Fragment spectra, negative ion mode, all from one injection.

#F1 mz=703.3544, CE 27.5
strong (>30%): 207.1027 [C12H15O3-] 209.1183 [C12H17O3-] 225.1133 [C12H17O4-]
medium (5-30%): 59.0138 [C2H3O2-] 71.0138 [C3H3O2-] 83.0502 [C5H7O-] 101.0244 [C4H5O3-] 109.0659 [C7H9O-] 113.0247 [C5H5O3-] 135.0452 [C8H7O2-] 161.0244 [C9H5O3-] 163.1129 [C11H15O-] 227.1292 [C12H19O4-] 253.0932 [C9H17O8-] 461.2026 [C21H33O11-] 635.3068 653.3168 671.3317 [C33H51O14- (loss of CH4O)]
What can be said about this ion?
Tentative composition C34H55O15-.

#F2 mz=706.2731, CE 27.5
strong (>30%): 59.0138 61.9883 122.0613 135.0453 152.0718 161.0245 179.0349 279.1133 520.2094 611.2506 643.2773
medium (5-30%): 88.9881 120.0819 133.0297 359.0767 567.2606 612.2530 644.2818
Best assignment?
Fragments with one fitting formula: 152.0718 C8H10NO2-, 122.0613 C7H8NO-, 120.0819 C8H10N-, 59.0138 C2H3O2-.

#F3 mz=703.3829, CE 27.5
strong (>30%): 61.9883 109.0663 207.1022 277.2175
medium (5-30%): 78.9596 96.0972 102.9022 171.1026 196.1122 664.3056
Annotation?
Fragments with one fitting formula: 171.1026 C9H15O3-, 109.0663 C7H9O-.

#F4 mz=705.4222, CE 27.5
strong (>30%): 705.4214 [precursor]
medium (5-30%): 59.0138 [C2H3O2-] 71.0138 [C3H3O2-] 85.0294 [C4H5O2-] 101.0244 [C4H5O3-] 113.0246 [C5H5O3-] 467.3532 [C31H47O3-] 485.3625 645.3629
weak (<5%): 61.9884 73.0296 [C3H5O2-] 83.0138 [C4H3O2-] 89.0245 [C3H5O3-] 135.0452 [C8H7O2-] 161.0247 [C9H5O3-] 161.0452 [C6H9O5-] 646.3688 663.4127 [C37H59O10- (loss of C2H2O)]
Annotation?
Tentative composition C39H61O11-.

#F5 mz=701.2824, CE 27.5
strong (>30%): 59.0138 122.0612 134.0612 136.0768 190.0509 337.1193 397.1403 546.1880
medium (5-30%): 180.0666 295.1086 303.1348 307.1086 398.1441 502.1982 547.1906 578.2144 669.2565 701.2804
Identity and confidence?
Losses from the precursor: CH4O to 669.2565. Fragments with one fitting formula: 136.0768 C8H10NO-, 122.0612 C7H8NO-, 59.0138 C2H3O2-.

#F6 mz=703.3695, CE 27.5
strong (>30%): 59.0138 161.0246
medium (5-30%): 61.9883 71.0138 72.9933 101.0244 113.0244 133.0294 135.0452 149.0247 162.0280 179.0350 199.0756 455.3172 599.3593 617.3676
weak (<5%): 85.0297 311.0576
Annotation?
Fragments with one fitting formula: 113.0244 C5H5O3-, 101.0244 C4H5O3-, 72.9933 C2HO3-, 71.0138 C3H3O2-, 59.0138 C2H3O2-.

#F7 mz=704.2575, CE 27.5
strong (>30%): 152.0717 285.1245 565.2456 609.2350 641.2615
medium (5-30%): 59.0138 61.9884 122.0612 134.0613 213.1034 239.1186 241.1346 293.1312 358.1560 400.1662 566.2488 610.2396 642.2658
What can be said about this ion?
Fragments with one fitting formula: 152.0717 C8H10NO2-, 122.0612 C7H8NO-, 59.0138 C2H3O2-.

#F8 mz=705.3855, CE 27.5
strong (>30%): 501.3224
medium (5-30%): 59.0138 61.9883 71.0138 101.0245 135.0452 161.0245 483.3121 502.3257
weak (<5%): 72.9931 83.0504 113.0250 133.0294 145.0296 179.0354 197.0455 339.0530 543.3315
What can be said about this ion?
Fragments with one fitting formula: 101.0245 C4H5O3-, 71.0138 C3H3O2-, 59.0138 C2H3O2-.

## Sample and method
Source given for the study: Perilla frutescens
MS platform: Q Exactive
Project: Reference metabolome of Perilla frutescens, several tissues, redundant spectra removed
